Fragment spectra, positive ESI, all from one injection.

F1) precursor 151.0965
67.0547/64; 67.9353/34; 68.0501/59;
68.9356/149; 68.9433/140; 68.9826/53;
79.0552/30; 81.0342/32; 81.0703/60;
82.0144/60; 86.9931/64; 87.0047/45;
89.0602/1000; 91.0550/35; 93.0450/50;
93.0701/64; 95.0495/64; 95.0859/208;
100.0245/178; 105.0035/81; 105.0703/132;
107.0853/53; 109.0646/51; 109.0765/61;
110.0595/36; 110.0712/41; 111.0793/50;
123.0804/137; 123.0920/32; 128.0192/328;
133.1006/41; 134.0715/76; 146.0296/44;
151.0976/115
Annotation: Likely Triethylene glycol, OCCOCCOCCO (C6H14O4, [M+H]+). It comes off at 451 s.

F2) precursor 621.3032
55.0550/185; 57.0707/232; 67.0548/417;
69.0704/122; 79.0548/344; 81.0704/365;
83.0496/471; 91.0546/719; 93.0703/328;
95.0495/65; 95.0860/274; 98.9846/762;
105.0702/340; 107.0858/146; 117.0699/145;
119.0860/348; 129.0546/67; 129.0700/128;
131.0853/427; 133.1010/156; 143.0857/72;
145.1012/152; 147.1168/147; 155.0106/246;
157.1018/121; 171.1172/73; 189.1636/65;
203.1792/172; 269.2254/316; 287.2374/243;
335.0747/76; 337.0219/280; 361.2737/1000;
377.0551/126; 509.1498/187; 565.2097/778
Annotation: A weak lead: LPI 20:4, C29H49O12P, [M+H]+. It comes off at 450 s.
Peaks:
  361.2737: C23H37O3+
  335.0747: C9H20O11P+
  287.2374: C20H31O+
  203.1792: C15H23+
  189.1636: C14H21+
  171.1172: C13H15+
  157.1018: C12H13+
  155.0106: C3H8O5P+
  147.1168: C11H15+
  145.1012: C11H13+
  143.0857: C11H11+
  133.1010: C10H13+
  131.0853: C10H11+
  129.0700: C10H9+
  129.0546: C6H9O3+
  119.0860: C9H11+
  117.0699: C9H9+
  107.0858: C8H11+
  105.0702: C8H9+
  98.9846: H4O4P+
  95.0860: C7H11+
  95.0495: C6H7O+
  93.0703: C7H9+
  91.0546: C7H7+
  83.0496: C5H7O+
  81.0704: C6H9+
  79.0548: C6H7+
  69.0704: C5H9+
  67.0548: C5H7+
  57.0707: C4H9+
  55.0550: C4H7+

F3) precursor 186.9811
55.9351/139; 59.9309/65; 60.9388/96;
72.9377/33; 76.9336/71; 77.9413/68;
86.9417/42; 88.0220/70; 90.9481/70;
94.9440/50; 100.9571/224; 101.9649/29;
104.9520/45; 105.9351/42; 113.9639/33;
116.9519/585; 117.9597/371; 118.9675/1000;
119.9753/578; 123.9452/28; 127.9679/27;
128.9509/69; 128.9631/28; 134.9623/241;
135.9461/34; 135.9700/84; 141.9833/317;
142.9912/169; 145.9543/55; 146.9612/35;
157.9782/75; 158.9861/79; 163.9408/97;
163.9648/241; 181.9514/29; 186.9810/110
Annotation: Reads as inorganic or metal-containing ion. It comes off at 448 s.

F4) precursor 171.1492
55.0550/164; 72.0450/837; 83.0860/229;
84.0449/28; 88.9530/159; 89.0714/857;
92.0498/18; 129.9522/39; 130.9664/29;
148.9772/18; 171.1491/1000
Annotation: Tentatively 3-Cyclohexyl-1,1-dimethylurea, CN(C)C(=O)NC1CCCCC1 (C9H18N2O, [M+H]+). It comes off at 448 s.
Possible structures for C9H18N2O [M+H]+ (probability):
  3-Cyclohexyl-1,1-dimethylurea, CN(C)C(=O)NC1CCCCC1 (0.55)
  something else (0.45)
Peaks:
  171.1491: C9H19N2O+ precursor
  89.0714: C3H9N2O+ loss of C6H10
  83.0860: C6H11+ loss of C3H8N2O
  72.0450: C3H6NO+ loss of C6H13N
  55.0550: C4H7+

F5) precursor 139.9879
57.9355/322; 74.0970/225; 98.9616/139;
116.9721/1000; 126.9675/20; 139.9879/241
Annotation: Reads as inorganic or metal-containing ion. A better scan would help confirm this. It comes off at 448 s.

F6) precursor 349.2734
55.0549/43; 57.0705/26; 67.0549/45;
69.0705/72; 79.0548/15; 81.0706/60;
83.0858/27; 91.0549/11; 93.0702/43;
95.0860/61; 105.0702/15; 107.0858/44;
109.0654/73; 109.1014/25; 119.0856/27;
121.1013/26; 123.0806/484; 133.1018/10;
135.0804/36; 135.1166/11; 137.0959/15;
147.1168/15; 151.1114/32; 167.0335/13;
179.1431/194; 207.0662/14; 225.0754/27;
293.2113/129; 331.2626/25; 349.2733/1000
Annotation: Tentatively 12,15-Epoxy-13,14-dimethyleicosa-10,12,14-trienoic acid, CCCCCc1oc(C=CCCCCCCCCC(=O)O)c(C)c1C or a related isomer (C22H36O3, [M+H]+). It comes off at 448 s.
Possible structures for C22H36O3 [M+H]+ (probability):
  12,15-Epoxy-13,14-dimethyleicosa-10,12,14-trienoic acid, CCCCCc1oc(C=CCCCCCCCCC(=O)O)c(C)c1C (0.53)
  something else (0.47)
Peaks:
  349.2733: C22H37O3+ precursor
  293.2113: C18H29O3+ loss of C4H8
  179.1431: C12H19O+
  151.1114: C10H15O+
  135.0804: C9H11O+
  123.0806: C8H11O+
  121.1013: C9H13+
  119.0856: C9H11+
  109.1014: C8H13+
  109.0654: C7H9O+
  107.0858: C8H11+
  95.0860: C7H11+
  93.0702: C7H9+
  83.0858: C6H11+
  81.0706: C6H9+
  69.0705: C5H9+
  67.0549: C5H7+
  57.0705: C4H9+
  55.0549: C4H7+

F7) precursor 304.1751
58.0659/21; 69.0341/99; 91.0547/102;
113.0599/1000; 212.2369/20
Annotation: Likely C=C(C)C(=O)OCCOCCOCCOC(=O)C(=C)C (C14H22O6, [M+NH4]+). Class: Carboxylic acids and derivatives. It comes off at 451 s.
Possible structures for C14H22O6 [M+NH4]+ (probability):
  C=C(C)C(=O)OCCOCCOCCOC(=O)C(=C)C (0.75)
  something else (0.25)
Peaks:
  113.0599: C6H9O2+
  91.0547: C7H7+
  69.0341: C4H5O+

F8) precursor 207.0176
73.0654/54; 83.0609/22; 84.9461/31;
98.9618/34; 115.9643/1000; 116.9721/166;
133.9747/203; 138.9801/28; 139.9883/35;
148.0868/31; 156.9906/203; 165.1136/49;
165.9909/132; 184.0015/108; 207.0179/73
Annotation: Reads as inorganic or metal-containing ion. It comes off at 444 s.

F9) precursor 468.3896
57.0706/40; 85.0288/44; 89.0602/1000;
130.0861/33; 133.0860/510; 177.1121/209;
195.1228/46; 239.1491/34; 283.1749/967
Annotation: C24H54NO7+; most likely C24H50O7 as [M+NH4]+. No structure assigned. Class: Organooxygen compounds. It comes off at 444 s.
Possible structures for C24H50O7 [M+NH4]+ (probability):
  Hexaethylene glycol monododecyl ether, CCCCCCCCCCCCOCCOCCOCCOCCOCCOCCO (0.38)
  CCCCCCCCCCC(C)OCCOCCOCCOCCOCCOCCO (in silico) (0.05)
  something else (0.57)
Peaks:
  283.1749: C12H27O7+
  195.1228: C8H19O5+
  85.0288: C4H5O2+
  57.0706: C4H9+

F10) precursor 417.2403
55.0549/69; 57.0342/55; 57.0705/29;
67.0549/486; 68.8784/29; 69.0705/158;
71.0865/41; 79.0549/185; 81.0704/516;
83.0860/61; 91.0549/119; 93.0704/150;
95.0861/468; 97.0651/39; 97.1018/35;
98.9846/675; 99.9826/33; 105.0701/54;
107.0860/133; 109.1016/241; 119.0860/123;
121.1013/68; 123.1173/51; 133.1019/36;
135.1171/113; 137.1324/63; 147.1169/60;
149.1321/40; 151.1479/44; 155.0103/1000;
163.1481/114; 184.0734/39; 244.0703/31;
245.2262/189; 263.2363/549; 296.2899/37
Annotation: Ion formula probably C21H38O6P+. It comes off at 453 s.
Possible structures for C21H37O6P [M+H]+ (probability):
  CPA(18:2(9Z,12Z)/0:0), CCCCCC=CCC=CCCCCCCCC(=O)OCC1COP(=O)(O)O1 (0.43)
  something else (0.57)
Peaks:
  245.2262: C18H29+
  163.1481: C12H19+
  155.0103: C3H8O5P+
  151.1479: C11H19+
  149.1321: C11H17+
  147.1169: C11H15+
  137.1324: C10H17+
  135.1171: C10H15+
  123.1173: C9H15+
  121.1013: C9H13+
  119.0860: C9H11+
  109.1016: C8H13+
  107.0860: C8H11+
  105.0701: C8H9+
  98.9846: H4O4P+
  95.0861: C7H11+
  93.0704: C7H9+
  91.0549: C7H7+
  83.0860: C6H11+
  81.0704: C6H9+
  79.0549: C6H7+
  71.0865: C5H11+
  69.0705: C5H9+
  67.0549: C5H7+
  57.0342: C3H5O+
  55.0549: C4H7+

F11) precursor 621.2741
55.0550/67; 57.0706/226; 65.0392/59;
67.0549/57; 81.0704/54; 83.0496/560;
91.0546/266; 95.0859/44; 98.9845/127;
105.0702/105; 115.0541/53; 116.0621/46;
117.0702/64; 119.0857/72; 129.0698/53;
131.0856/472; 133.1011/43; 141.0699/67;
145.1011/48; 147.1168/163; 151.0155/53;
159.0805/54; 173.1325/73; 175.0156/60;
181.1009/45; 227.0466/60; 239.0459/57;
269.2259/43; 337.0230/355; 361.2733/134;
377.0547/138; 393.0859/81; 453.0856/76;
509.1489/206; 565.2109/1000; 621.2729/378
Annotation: By mass alone: 173.1325 C13H17+, 147.1168 C11H15+, 141.0699 C11H9+, 131.0856 C10H11+, 129.0698 C10H9+, 119.0857 C9H11+, 117.0702 C9H9+, 115.0541 C9H7+, 105.0702 C8H9+, 91.0546 C7H7+, 83.0496 C5H7O+, 81.0704 C6H9+, 67.0549 C5H7+, 65.0392 C5H5+, 57.0706 C4H9+, 55.0550 C4H7+. Possible markers: 91.0546 (benzyl or tropylium). It comes off at 447 s.

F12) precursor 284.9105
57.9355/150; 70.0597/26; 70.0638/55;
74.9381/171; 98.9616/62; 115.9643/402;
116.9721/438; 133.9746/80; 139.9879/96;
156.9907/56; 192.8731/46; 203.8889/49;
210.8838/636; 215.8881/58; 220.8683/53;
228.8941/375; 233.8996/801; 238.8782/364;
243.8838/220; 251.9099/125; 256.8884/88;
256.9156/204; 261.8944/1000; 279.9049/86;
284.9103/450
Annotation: Reads as inorganic or metal-containing ion. It comes off at 448 s.

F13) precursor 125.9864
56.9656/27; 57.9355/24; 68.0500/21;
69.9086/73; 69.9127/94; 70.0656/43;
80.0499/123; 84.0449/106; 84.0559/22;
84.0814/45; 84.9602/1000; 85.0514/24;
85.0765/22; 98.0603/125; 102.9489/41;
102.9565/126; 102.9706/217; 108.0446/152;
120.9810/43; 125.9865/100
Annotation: Reads as calcium adduct ion (CaC3H4NO2+). It comes off at 451 s.

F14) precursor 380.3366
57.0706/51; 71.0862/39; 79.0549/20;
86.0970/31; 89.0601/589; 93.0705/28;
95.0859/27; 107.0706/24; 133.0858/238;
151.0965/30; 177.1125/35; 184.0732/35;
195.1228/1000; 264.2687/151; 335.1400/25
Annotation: Tentatively 3,6,9,12-Tetraoxatetracosan-1-ol, CCCCCCCCCCCCOCCOCCOCCOCCO or a related isomer (C20H42O5, [M+NH4]+). It comes off at 445 s.
Possible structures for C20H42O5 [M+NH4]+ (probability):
  3,6,9,12-Tetraoxatetracosan-1-ol, CCCCCCCCCCCCOCCOCCOCCOCCO (0.68)
  2-[2-[2-(2-dodecan-2-yloxyethoxy)ethoxy]ethoxy]ethanol, CCCCCCCCCCC(C)OCCOCCOCCOCCO (0.09)
  2-[2-[2-(2-dodecan-3-yloxyethoxy)ethoxy]ethoxy]ethanol, CCCCCCCCCC(CC)OCCOCCOCCOCCO (0.06)
  something else (0.17)
Peaks:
  264.2687: C18H34N+
  195.1228: C8H19O5+
  57.0706: C4H9+

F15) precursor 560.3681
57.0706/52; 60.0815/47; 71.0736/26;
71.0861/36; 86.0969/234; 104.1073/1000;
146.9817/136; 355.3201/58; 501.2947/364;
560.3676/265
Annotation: A weak lead: LPC 19:0, C27H56NO7P, [M+Na]+. It comes off at 445 s.
Peaks:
  560.3676: C27H56NNaO7P+ precursor
  501.2947: C24H47NaO7P+ loss of C3H9N
  146.9817: C2H5NaO4P+
  104.1073: C5H14NO+
  86.0969: C5H12N+
  60.0815: C3H10N+
  57.0706: C4H9+

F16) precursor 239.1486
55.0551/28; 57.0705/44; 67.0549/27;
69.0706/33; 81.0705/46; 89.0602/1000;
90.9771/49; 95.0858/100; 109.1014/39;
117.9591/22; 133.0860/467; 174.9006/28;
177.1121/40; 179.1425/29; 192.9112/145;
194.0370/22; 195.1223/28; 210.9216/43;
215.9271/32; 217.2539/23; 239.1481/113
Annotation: Likely pentaethylene glycol, OCCOCCOCCOCCOCCO (C10H22O6, [M+H]+). It comes off at 452 s.
Possible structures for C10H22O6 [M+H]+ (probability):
  pentaethylene glycol, OCCOCCOCCOCCOCCO (0.88)
  something else (0.12)
Peaks:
  239.1481: C10H23O6+ precursor
  177.1121: C8H17O4+ loss of C2H6O2
  133.0860: C6H13O3+
  95.0858: C7H11+
  89.0602: C4H9O2+
  81.0705: C6H9+
  57.0705: C4H9+

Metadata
Source: Mus musculus (infected with Trypanosoma cruzi)
Acquired on: Q Exactive
Sample metadata: latitude and longitude as deposited: 35.19 N, 97.44 W; method: polar C18, positive mode, Q Exactive; material: blood plasma; treatment: carnitine; extract: methanol (100%); health: acute Chagas disease
Data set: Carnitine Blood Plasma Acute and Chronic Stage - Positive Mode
